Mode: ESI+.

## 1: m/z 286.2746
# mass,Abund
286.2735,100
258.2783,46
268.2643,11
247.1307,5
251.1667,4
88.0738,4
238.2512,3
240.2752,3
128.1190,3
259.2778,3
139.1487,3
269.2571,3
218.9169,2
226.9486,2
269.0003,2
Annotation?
Mass differences fit H2O to 268.2643. Small ions: 139.1487 C10H19+. Formula: undetermined. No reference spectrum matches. tR 6.7 min.

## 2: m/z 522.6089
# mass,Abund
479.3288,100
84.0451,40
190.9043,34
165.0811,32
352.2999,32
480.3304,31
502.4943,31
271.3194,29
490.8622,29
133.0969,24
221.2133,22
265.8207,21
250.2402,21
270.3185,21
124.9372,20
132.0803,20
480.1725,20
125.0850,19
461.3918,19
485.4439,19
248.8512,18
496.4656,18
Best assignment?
Small ions: 133.0969 C5H13N2O2+, 84.0451 C4H6NO+. Commonly read as 84.0451 (glutamate or glutamine fragment), though other structures fit. Formula: undetermined. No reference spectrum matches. tR 9.2 min.

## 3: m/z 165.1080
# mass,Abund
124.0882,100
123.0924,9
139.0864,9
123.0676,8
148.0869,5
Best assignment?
Formula: undetermined. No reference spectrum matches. tR 10.5 min.

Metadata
Sample origin: Homo sapiens
Instrument: maXis impact HD
Extract: 90% ethanol-water
Method: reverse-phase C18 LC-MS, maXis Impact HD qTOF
Material: stool (fecal swab)
Title: American Gut Phase 1 - Metabolomics
